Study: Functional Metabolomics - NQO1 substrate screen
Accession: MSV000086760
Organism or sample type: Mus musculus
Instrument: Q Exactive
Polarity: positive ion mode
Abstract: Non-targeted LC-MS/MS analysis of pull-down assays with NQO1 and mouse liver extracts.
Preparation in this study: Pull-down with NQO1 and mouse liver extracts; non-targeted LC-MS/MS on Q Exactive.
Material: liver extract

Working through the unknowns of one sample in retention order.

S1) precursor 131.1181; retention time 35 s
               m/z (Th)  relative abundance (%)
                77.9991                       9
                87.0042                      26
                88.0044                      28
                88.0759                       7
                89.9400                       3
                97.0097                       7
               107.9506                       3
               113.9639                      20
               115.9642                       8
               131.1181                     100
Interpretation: Tentative composition C6H15N2O+.

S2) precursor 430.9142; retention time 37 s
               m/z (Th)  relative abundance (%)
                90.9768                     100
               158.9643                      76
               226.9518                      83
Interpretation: Likely salt cluster ion: C6H6O12Na7+.

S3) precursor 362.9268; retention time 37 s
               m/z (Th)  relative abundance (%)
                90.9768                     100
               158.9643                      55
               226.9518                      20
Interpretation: Likely inorganic or metal-containing ion.

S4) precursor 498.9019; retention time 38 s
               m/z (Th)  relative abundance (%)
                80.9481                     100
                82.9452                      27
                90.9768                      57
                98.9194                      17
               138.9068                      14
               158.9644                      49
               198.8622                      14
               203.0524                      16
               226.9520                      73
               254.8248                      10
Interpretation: Likely inorganic or metal-containing ion.

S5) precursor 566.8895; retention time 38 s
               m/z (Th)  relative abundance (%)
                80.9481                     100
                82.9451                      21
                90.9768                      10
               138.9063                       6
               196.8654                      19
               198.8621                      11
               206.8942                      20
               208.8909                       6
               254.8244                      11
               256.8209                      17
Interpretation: Likely inorganic or metal-containing ion.

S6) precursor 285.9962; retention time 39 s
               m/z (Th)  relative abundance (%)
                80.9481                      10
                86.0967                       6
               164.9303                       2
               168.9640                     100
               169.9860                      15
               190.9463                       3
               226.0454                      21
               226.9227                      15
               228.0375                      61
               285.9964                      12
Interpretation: Mass differences fit C3H9N to 226.9227.

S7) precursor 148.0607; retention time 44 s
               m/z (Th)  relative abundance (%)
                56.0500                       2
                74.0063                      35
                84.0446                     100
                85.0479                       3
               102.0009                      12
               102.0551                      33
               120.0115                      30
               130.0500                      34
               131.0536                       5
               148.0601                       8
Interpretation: Likely glutamic acid, NC(CCC(=O)O)C(=O)O (C5H9NO4, [M+H]+).
Candidates for C5H9NO4 [M+H]+, with the chance of each: 0.81 glutamic acid, NC(CCC(=O)O)C(=O)O; 0.04 2-hydroxyglutaramic acid, NC(=O)CCC(O)C(=O)O; 0.15 something else
Peak assignments: 84.0446 C4H6NO+ (CH2O2 + H2O lost); 102.0551 C4H8NO2+ (CH2O2 lost); 130.0500 C5H8NO3+ (H2O lost); 148.0601 C5H10NO4+ precursor

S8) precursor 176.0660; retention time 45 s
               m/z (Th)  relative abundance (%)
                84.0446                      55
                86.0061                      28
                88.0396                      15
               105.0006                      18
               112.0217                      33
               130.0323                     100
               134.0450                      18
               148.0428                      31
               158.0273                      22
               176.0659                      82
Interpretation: Not annotated.

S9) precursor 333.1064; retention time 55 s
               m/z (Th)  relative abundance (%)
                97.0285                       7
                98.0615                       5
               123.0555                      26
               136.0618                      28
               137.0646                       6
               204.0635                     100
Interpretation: Likely Glutamyltyrosine, NC(CCC(=O)NC(Cc1ccc(O)cc1)C(=O)O)C(=O)O (C14H18N2O6, [M+Na]+). Another ion of the same compound would help confirm this.
Peak assignments: 97.0285 C5H5O2+; 123.0555 C6H7N2O+; 204.0635 C9H11NNaO3+

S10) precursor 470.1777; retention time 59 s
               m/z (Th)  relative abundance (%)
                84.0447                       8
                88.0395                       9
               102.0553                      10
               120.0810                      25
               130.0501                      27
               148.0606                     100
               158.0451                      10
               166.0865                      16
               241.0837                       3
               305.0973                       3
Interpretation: Candidate ion formulas, none certain: C20H28N3O10+ 0.72. Top candidate: [M+H]+ of C20H27N3O10. Under C20H28N3O10+: assigned ions: 166.0865 C9H12NO2+, 158.0451 C6H8NO4+, 148.0606 C5H10NO4+, 130.0501 C5H8NO3+, 120.0810 C8H10N+, 102.0553 C4H8NO2+, 88.0395 C3H6NO2+, 84.0447 C4H6NO+.

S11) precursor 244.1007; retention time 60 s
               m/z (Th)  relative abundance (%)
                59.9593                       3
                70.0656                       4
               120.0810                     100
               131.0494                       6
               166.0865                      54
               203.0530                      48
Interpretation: No confident match or formula.

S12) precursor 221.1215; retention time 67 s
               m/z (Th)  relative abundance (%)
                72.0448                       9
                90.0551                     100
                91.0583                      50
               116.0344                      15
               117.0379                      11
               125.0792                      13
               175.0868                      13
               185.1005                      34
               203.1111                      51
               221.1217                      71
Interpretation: The ion is C9H18NO5+. What was isolated is the M+1 isotope of that ion.

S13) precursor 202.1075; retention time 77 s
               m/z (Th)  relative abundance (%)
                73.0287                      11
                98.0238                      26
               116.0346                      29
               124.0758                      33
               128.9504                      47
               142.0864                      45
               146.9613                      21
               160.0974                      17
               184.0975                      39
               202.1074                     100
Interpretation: [M+H-H2O]+ of C9H17NO5; best candidate, uncertain: pantothenic acid, CC(C)(CO)C(O)C(=O)NCCC(=O)O.
Candidates for C9H17NO5 [M+H-H2O]+, with the chance of each: 0.65 pantothenic acid, CC(C)(CO)C(O)C(=O)NCCC(=O)O; 0.35 something else
Peak assignments: 73.0287 C3H5O2+; 98.0238 C4H4NO2+; 116.0346 C4H6NO3+ (C5H10O lost); 124.0758 C7H10NO+ (C2H6O3 lost); 142.0864 C7H12NO2+ (C2H4O2 lost); 160.0974 C7H14NO3+ (C2H2O lost); 184.0975 C9H14NO3+ (H2O lost); 202.1074 C9H16NO4+ precursor

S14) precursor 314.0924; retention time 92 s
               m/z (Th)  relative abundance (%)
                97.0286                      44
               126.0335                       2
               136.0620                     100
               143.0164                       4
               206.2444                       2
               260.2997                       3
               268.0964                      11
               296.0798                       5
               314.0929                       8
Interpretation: Likely 5'-Deoxy-5'-(methylsulfinyl)adenosine, C[S+]([O-])CC1OC(n2cnc3c(N)ncnc32)C(O)C1O (C11H15N5O4S, [M+H]+).
Candidates for C11H15N5O4S [M+H]+, with the chance of each: 0.71 5'-Deoxy-5'-(methylsulfinyl)adenosine, C[S+]([O-])CC1OC(n2cnc3c(N)ncnc32)C(O)C1O; 0.29 something else
Peak assignments: 97.0286 C5H5O2+; 136.0620 C5H6N5+ protonated adenine; 314.0929 C11H16N5O4S+ precursor

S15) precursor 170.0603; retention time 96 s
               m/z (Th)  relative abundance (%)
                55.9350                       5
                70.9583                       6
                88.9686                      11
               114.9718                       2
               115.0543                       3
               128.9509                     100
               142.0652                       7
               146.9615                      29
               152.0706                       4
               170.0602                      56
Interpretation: The ion is C11H8NO+. Much of the strong signal is not assigned to this ion.
